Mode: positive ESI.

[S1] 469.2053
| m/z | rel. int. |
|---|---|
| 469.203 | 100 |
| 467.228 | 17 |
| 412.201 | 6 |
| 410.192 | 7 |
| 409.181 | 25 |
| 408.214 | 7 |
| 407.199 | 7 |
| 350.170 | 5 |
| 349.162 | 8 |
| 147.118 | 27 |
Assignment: Tentative composition C21H34NaO10+. This scan alone may not settle the call. RT = 291 s

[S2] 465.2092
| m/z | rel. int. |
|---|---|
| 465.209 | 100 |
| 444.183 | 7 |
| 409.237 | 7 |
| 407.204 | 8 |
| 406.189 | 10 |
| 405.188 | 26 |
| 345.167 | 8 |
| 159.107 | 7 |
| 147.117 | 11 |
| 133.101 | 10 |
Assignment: Tentative composition C22H34NaO9+. RT = 287 s

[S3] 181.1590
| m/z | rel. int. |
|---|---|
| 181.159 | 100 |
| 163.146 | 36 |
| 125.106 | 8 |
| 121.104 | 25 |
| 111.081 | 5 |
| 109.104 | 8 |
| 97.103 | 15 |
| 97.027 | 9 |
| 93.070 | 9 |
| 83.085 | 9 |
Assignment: The ion is C12H21O+. This scan alone may not settle the call. RT = 293 s

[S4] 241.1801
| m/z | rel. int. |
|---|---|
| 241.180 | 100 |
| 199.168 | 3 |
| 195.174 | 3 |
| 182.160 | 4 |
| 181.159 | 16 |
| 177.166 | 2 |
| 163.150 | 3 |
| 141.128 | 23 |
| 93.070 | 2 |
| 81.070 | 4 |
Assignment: Likely formula C14H24O3 ([M+H]+, ion C14H25O3+). RT = 291 s.
Peak formulas, by exact mass: 241.180 precursor; 195.174 C13H23O+ (CH2O2 lost); 181.159 C12H21O+ (C2H4O2 lost); 141.128 C9H17O+ (C5H8O2 lost); 93.070 C7H9+ (C7H16O3 lost); 81.070 C6H9+ (C8H16O3 lost)
Structure candidates for C14H24O3 [M+H]+, most likely first: CCCCCCCCC(=O)CC1CCC(=O)O1 (in silico) (0.19); none of these (0.81)

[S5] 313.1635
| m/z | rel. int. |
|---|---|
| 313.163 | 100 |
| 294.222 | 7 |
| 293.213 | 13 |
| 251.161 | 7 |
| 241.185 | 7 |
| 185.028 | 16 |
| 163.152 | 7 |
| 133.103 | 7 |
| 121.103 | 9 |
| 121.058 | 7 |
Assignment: Tentative composition C14H26NaO6+. This scan alone may not settle the call. RT = 290 s

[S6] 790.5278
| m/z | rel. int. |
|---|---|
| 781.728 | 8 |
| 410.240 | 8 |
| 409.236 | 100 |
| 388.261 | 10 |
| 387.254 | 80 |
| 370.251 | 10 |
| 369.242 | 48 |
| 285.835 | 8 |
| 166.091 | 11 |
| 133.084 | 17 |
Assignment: Tentative composition C48H72NO8+. Another ion of the same compound would help confirm this. RT = 284 s.
Peak formulas, by exact mass: 409.236 C26H33O4+; 388.261 C24H36O4+•; 387.254 C24H35O4+; 370.251 C24H34O3+•; 369.242 C24H33O3+

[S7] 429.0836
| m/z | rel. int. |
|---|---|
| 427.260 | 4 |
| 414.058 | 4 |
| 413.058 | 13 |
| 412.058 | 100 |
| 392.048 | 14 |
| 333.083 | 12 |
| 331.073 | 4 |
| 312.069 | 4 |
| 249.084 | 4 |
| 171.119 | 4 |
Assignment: Losses from the precursor: NH3 to 412.058. Candidate ion formulas, none certain: C17H18N4NaO6S+, score 0.12. RT = 275 s

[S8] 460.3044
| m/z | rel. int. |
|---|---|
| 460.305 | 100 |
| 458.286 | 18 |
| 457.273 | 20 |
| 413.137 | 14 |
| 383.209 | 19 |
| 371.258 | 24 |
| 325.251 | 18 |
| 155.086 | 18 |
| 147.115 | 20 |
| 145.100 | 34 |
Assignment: Tentative composition C27H42NO5+. This scan alone may not settle the call. RT = 283 s

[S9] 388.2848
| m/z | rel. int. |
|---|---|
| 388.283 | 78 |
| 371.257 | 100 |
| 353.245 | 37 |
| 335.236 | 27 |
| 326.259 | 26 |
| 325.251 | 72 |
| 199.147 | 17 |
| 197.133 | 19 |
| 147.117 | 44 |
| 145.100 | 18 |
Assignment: The ion is C24H38NO3+. This scan alone may not settle the call. RT = 277 s

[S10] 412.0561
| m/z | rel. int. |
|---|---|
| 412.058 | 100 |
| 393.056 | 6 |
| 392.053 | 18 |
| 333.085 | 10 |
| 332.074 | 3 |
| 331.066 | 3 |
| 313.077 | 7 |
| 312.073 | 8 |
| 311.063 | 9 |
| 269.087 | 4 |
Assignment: Likely Carboxylic acid celecoxib, NS(=O)(=O)c1ccc(-n2nc(C(F)(F)F)cc2-c2ccc(C(=O)O)cc2)cc1 (C17H12F3N3O4S, [M+H]+). Class: Azoles. RT = 271 s.
Peak formulas, by exact mass: 412.058 precursor; 392.053 C17H12F2N3O4S+ (HF lost); 333.085 C17H12F3N2O2+ (piece *c1ccc(-n2nc(C(F)(F)F)cc2-c2ccc(C(=O)O)cc2)cc1); 332.074 C17H12F2NO4+ (HFN2S lost); 331.066 C17H11F2NO4+•; 312.073 C17H9F3N3+ (H4O4S lost)
Structure candidates for C17H12F3N3O4S [M+H]+, most likely first: Carboxylic acid celecoxib, NS(=O)(=O)c1ccc(-n2nc(C(F)(F)F)cc2-c2ccc(C(=O)O)cc2)cc1 (0.78); none of these (0.22)

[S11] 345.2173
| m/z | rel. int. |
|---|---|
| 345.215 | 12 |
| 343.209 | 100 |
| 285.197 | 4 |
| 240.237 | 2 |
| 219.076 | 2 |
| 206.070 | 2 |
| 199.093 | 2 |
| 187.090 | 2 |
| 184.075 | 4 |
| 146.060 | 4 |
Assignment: Tentative composition C20H29N2O3+. This scan alone may not settle the call. Some main peaks are unassigned, so the spectrum may be mixed. RT = 288 s

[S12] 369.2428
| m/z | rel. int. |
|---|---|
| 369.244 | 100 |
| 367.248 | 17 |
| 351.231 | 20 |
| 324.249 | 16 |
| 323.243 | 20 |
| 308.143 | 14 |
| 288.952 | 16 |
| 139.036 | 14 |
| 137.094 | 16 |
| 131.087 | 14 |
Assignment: The ion is C24H33O3+. This scan alone may not settle the call. Some main peaks are unassigned, so the spectrum may be mixed. RT = 284 s

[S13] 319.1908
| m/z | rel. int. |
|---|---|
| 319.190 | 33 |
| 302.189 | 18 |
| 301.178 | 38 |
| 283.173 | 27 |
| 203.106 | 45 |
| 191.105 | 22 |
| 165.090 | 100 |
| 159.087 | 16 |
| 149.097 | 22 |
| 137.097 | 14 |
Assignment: Likely formula C19H26O4 ([M+H]+, ion C19H27O4+). RT = 278 s

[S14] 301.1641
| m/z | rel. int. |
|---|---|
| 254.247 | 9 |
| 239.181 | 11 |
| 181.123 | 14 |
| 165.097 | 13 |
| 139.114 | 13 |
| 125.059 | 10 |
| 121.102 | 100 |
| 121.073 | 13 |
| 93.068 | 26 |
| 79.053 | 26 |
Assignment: The ion is C15H25O6+. This scan alone may not settle the call. RT = 276 s

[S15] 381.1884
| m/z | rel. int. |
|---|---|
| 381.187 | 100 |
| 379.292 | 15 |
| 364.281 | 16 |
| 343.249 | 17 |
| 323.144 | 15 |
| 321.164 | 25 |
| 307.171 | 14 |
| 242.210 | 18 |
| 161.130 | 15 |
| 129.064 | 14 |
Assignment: Tentative composition C18H30NaO7+. This scan alone may not settle the call. RT = 283 s

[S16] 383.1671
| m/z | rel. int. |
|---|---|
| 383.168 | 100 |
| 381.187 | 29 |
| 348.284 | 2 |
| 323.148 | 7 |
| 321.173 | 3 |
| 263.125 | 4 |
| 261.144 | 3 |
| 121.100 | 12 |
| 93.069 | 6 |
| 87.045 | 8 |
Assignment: Tentative composition C17H28NaO8+. This scan alone may not settle the call. RT = 277 s

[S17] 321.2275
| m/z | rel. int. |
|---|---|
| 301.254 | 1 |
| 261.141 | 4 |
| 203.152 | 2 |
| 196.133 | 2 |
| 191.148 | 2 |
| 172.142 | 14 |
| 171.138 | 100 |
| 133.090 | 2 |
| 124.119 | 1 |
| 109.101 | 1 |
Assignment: Likely 2-[2-[2-(2-hydroxyethoxy)ethoxy]ethoxy]ethyl octanoate, CCCCCCCC(=O)OCCOCCOCCOCCO (C16H32O6, [M+H]+). Class: Fatty Acyls. This scan alone may not settle the call. RT = 289 s.
Peak formulas, by exact mass: 171.138 C10H19O2+ (piece *CCOC(=O)CCCCCCC)
Structure candidates for C16H32O6 [M+H]+, most likely first: 2-[2-[2-(2-hydroxyethoxy)ethoxy]ethoxy]ethyl octanoate, CCCCCCCC(=O)OCCOCCOCCOCCO (0.74); none of these (0.26)

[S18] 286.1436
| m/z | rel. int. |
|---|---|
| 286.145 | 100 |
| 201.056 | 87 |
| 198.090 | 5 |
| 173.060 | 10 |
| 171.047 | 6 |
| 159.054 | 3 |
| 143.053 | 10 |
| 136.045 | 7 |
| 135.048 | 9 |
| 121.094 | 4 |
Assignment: The ion is C17H20NO3+. This scan alone may not settle the call. RT = 296 s

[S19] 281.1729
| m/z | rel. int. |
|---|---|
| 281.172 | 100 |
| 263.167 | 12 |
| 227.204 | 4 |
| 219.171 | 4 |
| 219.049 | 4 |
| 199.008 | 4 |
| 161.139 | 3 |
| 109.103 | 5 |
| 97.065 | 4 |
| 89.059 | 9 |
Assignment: Tentative composition C14H26NaO4+. This scan alone may not settle the call. RT = 292 s

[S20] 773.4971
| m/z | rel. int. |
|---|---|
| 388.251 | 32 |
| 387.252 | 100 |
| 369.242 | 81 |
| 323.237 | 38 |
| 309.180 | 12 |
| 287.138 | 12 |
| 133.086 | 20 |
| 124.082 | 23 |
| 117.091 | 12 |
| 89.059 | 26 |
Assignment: The ion is C48H69O8+. This scan alone may not settle the call. RT = 286 s.
Peak formulas, by exact mass: 387.252 C24H35O4+; 369.242 C24H33O3+; 323.237 C23H31O+; 117.091 C6H13O2+

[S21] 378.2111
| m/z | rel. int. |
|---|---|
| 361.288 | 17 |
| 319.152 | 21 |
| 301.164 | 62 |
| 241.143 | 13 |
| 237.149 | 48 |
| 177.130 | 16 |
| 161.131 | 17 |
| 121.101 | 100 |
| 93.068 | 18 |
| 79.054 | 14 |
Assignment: Likely formula C17H28O8 ([M+NH4]+, ion C17H32NO8+). This scan alone may not settle the call. RT = 276 s.
Peak formulas, by exact mass: 301.164 C15H25O6+ (C2H7NO2 lost); 241.143 C13H21O4+ (C4H11NO4 lost); 237.149 C14H21O3+ (C3H11NO5 lost); 121.101 C9H13+; 79.054 C6H7+
Structure candidates for C17H28O8 [M+NH4]+, most likely first: [5-acetyloxy-3,3-bis(2-acetyloxyethyl)pentyl] acetate, CC(=O)OCCC(CCOC(C)=O)(CCOC(C)=O)CCOC(C)=O (0.12); 4,6,8-triacetyloxynonan-2-yl acetate, CC(=O)OC(C)CC(CC(CC(C)OC(C)=O)OC(C)=O)OC(C)=O (0.09); [(2R,3R,4R,5S)-3,4,5-triacetyloxynonan-2-yl] acetate, CCCCC(OC(C)=O)C(OC(C)=O)C(OC(C)=O)C(C)OC(C)=O (0.05); none of these (0.74)

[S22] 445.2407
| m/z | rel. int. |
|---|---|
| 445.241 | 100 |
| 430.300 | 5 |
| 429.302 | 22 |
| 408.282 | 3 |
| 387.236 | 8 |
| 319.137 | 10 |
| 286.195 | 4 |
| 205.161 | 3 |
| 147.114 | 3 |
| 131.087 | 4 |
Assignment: Tentative composition C20H38NaO9+. This scan alone may not settle the call. RT = 296 s

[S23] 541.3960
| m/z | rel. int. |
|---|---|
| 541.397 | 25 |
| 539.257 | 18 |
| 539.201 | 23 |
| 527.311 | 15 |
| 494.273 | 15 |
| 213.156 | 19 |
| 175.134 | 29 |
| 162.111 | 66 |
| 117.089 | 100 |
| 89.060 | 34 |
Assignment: The ion is C27H57O10+. This scan alone may not settle the call. Some main peaks are unassigned, so the spectrum may be mixed. RT = 281 s

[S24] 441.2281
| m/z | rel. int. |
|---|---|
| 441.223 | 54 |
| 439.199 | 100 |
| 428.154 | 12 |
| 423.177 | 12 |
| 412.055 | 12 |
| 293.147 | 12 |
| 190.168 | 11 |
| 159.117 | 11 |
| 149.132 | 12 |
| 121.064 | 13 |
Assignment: By mass alone: 159.117 C12H15+, 149.132 C11H17+. RT = 276 s

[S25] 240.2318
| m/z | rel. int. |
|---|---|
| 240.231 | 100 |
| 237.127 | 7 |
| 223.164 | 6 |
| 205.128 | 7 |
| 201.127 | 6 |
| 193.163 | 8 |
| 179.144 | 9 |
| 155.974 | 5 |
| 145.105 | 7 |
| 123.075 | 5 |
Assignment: Tentative composition C15H30NO+. This scan alone may not settle the call. RT = 280 s

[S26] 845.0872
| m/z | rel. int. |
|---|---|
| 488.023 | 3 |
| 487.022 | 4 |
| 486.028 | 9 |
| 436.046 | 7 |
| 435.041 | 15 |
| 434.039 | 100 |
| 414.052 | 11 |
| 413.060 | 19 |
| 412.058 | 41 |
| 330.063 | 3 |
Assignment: Tentative composition C34H24F6N6NaO8S2+. RT = 275 s

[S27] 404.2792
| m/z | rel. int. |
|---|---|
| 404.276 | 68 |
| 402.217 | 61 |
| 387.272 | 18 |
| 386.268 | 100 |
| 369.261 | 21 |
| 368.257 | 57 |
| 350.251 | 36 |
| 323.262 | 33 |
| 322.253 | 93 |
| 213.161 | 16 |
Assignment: Losses from the precursor: H2O to 386.268. RT = 294 s

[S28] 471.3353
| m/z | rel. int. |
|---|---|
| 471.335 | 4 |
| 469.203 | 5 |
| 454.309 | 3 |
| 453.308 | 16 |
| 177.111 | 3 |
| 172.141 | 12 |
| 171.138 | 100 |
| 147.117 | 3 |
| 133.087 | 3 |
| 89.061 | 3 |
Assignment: By mass alone: 171.138 C10H19O2+. Candidate ion formulas, none certain: C24H47N4O3S+, score 0.12; C25H48N2O4P+, score 0.08. RT = 295 s

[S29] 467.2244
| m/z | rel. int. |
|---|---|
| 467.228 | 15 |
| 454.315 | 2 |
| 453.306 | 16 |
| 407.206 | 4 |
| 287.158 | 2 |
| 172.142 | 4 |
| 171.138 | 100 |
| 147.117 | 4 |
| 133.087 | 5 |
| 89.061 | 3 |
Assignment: Tentative composition C22H36NaO9+. This scan alone may not settle the call. RT = 295 s.
Peak formulas, by exact mass: 467.228 precursor; 171.138 C10H19O2+

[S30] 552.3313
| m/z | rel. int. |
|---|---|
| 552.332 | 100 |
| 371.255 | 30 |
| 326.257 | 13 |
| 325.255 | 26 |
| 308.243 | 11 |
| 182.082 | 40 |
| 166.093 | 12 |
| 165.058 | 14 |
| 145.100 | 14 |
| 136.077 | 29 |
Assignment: Tentative composition C33H46NO6+. This scan alone may not settle the call. RT = 289 s

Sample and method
Sample origin: Homo sapiens
Mass spectrometer: maXis
Study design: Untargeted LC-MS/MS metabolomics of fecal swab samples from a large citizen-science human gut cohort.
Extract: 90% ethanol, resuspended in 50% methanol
Clinical group: healthy
Material: feces
Study: AmericanGut3K dataset
